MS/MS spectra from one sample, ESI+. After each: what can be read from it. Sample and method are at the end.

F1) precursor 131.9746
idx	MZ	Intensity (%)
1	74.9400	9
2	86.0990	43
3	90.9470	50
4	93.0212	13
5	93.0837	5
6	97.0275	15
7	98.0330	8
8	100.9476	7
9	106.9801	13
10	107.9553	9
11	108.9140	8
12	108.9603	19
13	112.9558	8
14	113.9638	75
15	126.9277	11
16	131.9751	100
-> Reads as inorganic or metal-containing ion. (p = 0.80). Observed at 676 s.

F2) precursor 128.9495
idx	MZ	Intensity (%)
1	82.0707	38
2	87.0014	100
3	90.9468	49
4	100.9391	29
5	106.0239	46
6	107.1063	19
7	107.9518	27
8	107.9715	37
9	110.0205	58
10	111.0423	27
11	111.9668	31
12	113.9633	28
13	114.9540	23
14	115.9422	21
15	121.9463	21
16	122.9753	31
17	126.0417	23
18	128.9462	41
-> Tentative composition C2H3Cl2O2+. A better scan would help confirm this. Some main peaks are unassigned, so the spectrum may be mixed. Observed at 632 s.

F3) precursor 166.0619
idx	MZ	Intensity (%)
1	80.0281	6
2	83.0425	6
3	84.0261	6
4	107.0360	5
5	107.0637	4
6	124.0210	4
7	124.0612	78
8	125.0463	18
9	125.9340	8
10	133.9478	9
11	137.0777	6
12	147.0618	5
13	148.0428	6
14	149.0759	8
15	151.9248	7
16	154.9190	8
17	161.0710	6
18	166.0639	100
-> Candidate ion formulas, none certain: C7H8N3O2+, score 0.18. Observed at 413 s.

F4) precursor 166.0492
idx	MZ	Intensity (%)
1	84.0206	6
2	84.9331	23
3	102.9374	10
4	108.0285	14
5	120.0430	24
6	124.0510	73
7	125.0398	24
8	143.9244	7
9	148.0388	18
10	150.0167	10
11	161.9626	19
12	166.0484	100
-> Likely formula C8H7NO3 ([M+H]+, ion C8H8NO3+). A better scan would help confirm this. (p = 0.74). Observed at 348 s.
Structure candidates for C8H7NO3 [M+H]+, most likely first: Formylanthranilic acid, O=CNc1ccccc1C(=O)O: 0.16 | Noradrenochrome oxidised, O=C1C=C2C(=NCC2O)CC1=O: 0.06 | 2-Hydroxy-4H-benzo[1,4]oxazin-3-one, O=C1Nc2ccccc2OC1O: 0.04 | something else: 0.74
Peak assignments: 120.0430: C7H6NO+ (CH2O2 lost) | 148.0388: C8H6NO2+ (H2O lost) | 150.0167: C7H4NO3+ (CH4 lost) | 166.0484: C8H8NO3+ (precursor)

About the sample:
Source given for the study: Escherichia coli
Acquired on: maXis 4G
Material: culture supernatant
Medium: tryptic soy broth
Extract: solid-phase extraction, methanol eluate
Project: AMG Bloom Attack
